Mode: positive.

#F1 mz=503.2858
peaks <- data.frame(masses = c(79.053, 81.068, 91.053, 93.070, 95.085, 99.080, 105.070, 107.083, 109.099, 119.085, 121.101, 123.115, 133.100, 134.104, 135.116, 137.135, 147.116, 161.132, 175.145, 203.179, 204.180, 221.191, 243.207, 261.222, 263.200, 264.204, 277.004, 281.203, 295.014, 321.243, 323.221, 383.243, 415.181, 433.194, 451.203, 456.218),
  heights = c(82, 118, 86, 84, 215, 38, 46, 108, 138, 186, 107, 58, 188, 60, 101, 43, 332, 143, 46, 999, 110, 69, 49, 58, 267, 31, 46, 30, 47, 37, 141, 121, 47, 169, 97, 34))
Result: Neutral losses: C6H12O6 to 323.221. Low-mass fragments fit 161.132 C12H17+, 147.116 C11H15+, 135.116 C10H15+, 133.100 C10H13+, 123.115 C9H15+, 121.101 C9H13+, 119.085 C9H11+, 95.085 C7H11+, 93.070 C7H9+, 91.053 C7H7+, 79.053 C6H7+. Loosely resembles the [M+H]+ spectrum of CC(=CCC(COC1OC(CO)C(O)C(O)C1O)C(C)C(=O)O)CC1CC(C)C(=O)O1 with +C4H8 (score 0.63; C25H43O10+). RT 4.6 min.

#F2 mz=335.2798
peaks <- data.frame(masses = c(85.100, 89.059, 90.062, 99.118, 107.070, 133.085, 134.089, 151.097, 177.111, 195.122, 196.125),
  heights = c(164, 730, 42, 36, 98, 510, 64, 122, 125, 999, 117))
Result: The ion is C18H39O5+. Confidence 1.00. RT 4.6 min.
Peaks: 85.100: C6H13+; 107.070: C4H11O3+

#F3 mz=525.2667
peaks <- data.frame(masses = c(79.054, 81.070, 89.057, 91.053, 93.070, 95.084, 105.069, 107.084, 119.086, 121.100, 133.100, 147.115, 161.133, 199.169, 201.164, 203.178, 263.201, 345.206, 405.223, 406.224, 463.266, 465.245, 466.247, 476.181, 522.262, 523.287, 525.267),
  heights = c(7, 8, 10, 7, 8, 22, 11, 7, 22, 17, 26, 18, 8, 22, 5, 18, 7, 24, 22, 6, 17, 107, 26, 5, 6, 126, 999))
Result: Low-mass fragments fit 147.115 C11H15+, 133.100 C10H13+, 121.100 C9H13+, 107.084 C8H11+, 105.069 C8H9+, 93.070 C7H9+, 91.053 C7H7+, 81.070 C6H9+, 79.054 C6H7+. RT 4.6 min.

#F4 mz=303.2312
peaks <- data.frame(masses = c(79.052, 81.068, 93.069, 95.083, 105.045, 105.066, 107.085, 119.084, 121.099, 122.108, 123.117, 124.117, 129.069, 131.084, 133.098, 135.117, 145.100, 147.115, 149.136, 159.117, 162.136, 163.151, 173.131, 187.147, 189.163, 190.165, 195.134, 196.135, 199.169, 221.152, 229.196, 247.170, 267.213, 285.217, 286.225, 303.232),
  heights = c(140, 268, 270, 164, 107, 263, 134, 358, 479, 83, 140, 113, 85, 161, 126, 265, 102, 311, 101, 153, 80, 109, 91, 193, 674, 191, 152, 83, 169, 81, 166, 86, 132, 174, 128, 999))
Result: The ion is C20H31O2+. RT 4.5 min.

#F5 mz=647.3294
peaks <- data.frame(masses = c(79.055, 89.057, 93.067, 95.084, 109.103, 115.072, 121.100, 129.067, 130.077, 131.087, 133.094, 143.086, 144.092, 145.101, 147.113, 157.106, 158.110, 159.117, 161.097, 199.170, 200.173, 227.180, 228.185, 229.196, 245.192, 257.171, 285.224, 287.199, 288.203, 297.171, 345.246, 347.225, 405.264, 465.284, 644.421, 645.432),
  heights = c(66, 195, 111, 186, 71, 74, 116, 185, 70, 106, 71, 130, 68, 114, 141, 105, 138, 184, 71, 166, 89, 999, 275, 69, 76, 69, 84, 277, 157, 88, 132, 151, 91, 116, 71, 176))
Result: Low-mass fragments fit 145.101 C11H13+, 121.100 C9H13+. RT 4.5 min.

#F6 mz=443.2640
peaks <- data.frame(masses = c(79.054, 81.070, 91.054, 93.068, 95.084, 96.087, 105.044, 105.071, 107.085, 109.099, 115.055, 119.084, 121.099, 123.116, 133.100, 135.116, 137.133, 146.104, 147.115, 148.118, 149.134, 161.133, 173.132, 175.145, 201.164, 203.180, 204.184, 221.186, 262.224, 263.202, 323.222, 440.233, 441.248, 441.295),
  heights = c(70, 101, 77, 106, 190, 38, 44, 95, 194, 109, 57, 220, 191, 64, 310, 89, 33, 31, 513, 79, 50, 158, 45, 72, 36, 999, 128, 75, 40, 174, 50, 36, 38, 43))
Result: The ion is C23H39O8+. This scan alone may not settle the call. RT 4.6 min.

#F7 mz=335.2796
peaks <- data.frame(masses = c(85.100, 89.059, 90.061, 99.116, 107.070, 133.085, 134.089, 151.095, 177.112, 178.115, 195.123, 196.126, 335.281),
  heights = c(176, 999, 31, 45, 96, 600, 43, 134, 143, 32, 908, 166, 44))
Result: [M+H]+ of C18H38O5; a weak lead is 2-[2-[2-(2-decoxyethoxy)ethoxy]ethoxy]ethanol, CCCCCCCCCCOCCOCCOCCOCCO or something close to it. Confidence 0.56. RT 4.6 min.
Peaks: 85.100: C6H13+; 99.116: C7H15+; 107.070: C4H11O3+; 151.095: C6H15O4+
Possible structures for C18H38O5 [M+H]+ (probability): 2-[2-[2-(2-decoxyethoxy)ethoxy]ethoxy]ethanol, CCCCCCCCCCOCCOCCOCCOCCO, p=0.56; 2-[2-[2-[2-(3-methylnonoxy)ethoxy]ethoxy]ethoxy]ethanol, CCCCCCC(C)CCOCCOCCOCCOCCO, p=0.06; 2-[2-[2-[2-(2-methylnonoxy)ethoxy]ethoxy]ethoxy]ethanol, CCCCCCCC(C)COCCOCCOCCOCCO, p=0.03; something else, p=0.35

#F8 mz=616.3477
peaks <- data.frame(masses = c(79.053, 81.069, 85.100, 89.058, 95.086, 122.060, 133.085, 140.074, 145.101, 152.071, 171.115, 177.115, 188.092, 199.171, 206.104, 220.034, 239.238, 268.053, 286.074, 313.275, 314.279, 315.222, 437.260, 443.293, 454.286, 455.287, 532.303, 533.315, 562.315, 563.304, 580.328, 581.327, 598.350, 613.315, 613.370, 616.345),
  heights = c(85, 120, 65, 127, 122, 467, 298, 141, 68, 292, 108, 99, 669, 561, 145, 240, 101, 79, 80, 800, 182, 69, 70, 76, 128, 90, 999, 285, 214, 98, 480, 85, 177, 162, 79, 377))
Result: Best ion formula, uncertain: C27H55NO12P+. This scan alone may not settle the call. RT 4.5 min.

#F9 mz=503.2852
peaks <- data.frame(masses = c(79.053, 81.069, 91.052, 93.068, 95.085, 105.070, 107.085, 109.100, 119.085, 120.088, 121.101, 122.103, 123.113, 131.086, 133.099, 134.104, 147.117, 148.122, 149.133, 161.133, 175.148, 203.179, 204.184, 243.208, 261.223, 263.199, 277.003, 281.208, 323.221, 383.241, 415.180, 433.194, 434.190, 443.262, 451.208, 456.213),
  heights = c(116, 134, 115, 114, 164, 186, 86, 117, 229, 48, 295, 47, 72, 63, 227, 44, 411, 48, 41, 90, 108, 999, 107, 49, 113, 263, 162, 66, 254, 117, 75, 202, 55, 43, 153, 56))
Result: Neutral losses: C6H12O6 to 323.221. Low-mass fragments fit 121.101 C9H13+, 119.085 C9H11+, 109.100 C8H13+, 107.085 C8H11+, 105.070 C8H9+, 95.085 C7H11+, 81.069 C6H9+, 79.053 C6H7+. RT 4.5 min.

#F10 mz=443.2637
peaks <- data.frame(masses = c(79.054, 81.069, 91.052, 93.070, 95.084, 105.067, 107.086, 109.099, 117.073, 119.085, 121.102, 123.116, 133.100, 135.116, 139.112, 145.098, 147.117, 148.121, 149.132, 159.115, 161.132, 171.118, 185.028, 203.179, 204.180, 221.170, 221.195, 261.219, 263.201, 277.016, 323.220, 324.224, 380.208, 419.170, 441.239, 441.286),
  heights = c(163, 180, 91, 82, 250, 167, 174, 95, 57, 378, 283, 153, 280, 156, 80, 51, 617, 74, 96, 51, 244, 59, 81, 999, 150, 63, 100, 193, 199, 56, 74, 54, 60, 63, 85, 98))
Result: Likely formula C23H38O8 ([M+H]+, ion C23H39O8+). Confidence 0.91. RT 4.5 min.
Peaks: 79.054: C6H7+; 81.069: C6H9+; 93.070: C7H9+; 107.086: C8H11+; 119.085: C9H11+; 123.116: C9H15+; 133.100: C10H13+; 135.116: C10H15+; 139.112: C9H15O+; 147.117: C11H15+; 149.132: C11H17+; 161.132: C12H17+; 185.028: C4H9O8+; 261.219: C18H29O+; 323.220: C19H31O4+

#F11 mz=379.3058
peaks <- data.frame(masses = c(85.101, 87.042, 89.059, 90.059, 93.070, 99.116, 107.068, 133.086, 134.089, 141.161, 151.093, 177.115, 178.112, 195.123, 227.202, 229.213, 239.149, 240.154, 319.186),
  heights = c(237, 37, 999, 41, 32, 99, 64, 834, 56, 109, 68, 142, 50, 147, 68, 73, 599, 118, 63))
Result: Likely formula C20H42O6 ([M+H]+, ion C20H43O6+). This scan alone may not settle the call. Confidence 0.79. RT 4.6 min.
Peaks: 85.101: C6H13+; 89.059: C4H9O2+; 99.116: C7H15+; 133.086: C6H13O3+
Possible structures for C20H42O6 [M+H]+ (probability): 2-[2-[2-[2-(2-decoxyethoxy)ethoxy]ethoxy]ethoxy]ethanol, CCCCCCCCCCOCCOCCOCCOCCOCCO, p=0.28; CCCCCCC(C)CCOCCOCCOCCOCCOCCO, p=0.05; CCCC(C)CCCCCOCCOCCOCCOCCOCCO, p=0.04; CCCCCCCC(C)COCCOCCOCCOCCOCCO, p=0.04; CC(C)CCCCCCCOCCOCCOCCOCCOCCO, p=0.03; something else, p=0.56

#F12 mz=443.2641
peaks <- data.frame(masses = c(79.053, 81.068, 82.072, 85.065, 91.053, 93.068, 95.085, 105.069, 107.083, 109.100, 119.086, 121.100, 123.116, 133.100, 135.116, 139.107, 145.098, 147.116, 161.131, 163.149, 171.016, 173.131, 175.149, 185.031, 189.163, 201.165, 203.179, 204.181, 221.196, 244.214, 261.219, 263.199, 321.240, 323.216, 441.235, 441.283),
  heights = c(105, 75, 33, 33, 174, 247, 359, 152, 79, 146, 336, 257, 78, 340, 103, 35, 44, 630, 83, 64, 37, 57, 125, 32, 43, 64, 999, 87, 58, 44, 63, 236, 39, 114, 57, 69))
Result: Best ion formula, uncertain: C23H39O8+. Confidence 0.56. RT 4.5 min.
Peaks: 79.053: C6H7+; 91.053: C7H7+; 93.068: C7H9+; 95.085: C7H11+; 105.069: C8H9+; 109.100: C8H13+; 119.086: C9H11+; 121.100: C9H13+; 123.116: C9H15+; 133.100: C10H13+; 135.116: C10H15+; 147.116: C11H15+; 161.131: C12H17+; 173.131: C13H17+; 189.163: C14H21+; 261.219: C18H29O+; 263.199: C17H27O2+
Possible structures for C23H38O8 [M+H]+ (probability): Cochliobolin E, CC(=O)OCC1C2C(COC3OC(CO)C(O)C(O)C3O)=C(C)C1(C)CCC2C(C)C, p=0.11; something else, p=0.89

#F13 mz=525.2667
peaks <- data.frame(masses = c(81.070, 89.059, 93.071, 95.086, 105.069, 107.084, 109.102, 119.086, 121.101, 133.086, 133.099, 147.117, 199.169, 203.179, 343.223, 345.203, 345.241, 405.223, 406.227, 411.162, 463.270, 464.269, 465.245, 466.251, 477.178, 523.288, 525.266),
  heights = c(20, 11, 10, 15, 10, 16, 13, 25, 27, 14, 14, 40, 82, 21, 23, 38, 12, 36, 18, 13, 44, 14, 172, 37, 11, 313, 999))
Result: Best ion formula, uncertain: C25H42NaO10+. This ion alone may not settle the call. RT 4.5 min.

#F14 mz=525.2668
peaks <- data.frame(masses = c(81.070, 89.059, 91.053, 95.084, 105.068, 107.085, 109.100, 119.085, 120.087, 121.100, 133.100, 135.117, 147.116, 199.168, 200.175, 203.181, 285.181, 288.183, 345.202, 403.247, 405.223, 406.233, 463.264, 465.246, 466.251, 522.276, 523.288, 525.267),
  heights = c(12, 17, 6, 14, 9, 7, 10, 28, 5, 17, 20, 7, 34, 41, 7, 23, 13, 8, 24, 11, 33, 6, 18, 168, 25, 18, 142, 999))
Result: Neutral losses: C6H12O6 to 345.202. Low-mass fragments fit 147.116 C11H15+, 133.100 C10H13+, 121.100 C9H13+, 119.085 C9H11+, 109.100 C8H13+, 105.068 C8H9+, 95.084 C7H11+, 89.059 C4H9O2+, 81.070 C6H9+. RT 4.5 min.

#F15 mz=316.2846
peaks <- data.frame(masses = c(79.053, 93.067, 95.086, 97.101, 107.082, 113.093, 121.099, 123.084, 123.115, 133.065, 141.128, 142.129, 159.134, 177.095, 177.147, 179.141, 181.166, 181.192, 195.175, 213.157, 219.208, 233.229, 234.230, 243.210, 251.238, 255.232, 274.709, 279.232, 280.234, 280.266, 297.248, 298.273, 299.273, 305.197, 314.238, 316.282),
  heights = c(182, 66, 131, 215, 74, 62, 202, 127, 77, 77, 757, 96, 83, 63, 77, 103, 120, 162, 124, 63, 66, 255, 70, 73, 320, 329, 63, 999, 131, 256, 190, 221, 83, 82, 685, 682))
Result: Best ion formula, uncertain: C18H38NO3+. RT 4.6 min.

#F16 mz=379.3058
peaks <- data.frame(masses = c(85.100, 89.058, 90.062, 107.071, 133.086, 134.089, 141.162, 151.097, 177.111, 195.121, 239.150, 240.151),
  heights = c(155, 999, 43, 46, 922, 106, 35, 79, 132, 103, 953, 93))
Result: Likely formula C20H42O6 ([M+H]+, ion C20H43O6+). This scan alone may not settle the call. Confidence 0.79. RT 4.6 min.
Peaks: 85.100: C6H13+; 89.058: C4H9O2+; 133.086: C6H13O3+; 177.111: C8H17O4+; 195.121: C8H19O5+
Possible structures for C20H42O6 [M+H]+ (probability): 2-[2-[2-[2-(2-decoxyethoxy)ethoxy]ethoxy]ethoxy]ethanol, CCCCCCCCCCOCCOCCOCCOCCOCCO, p=0.28; CCCCCCC(C)CCOCCOCCOCCOCCOCCO, p=0.05; CCCC(C)CCCCCOCCOCCOCCOCCOCCO, p=0.04; CCCCCCCC(C)COCCOCCOCCOCCOCCO, p=0.04; CC(C)CCCCCCCOCCOCCOCCOCCOCCO, p=0.03; something else, p=0.56

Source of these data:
Species: Homo sapiens
Mass spectrometer: maXis
Sample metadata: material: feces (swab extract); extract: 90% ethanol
Data set: AMG 500 09202016
Keywords: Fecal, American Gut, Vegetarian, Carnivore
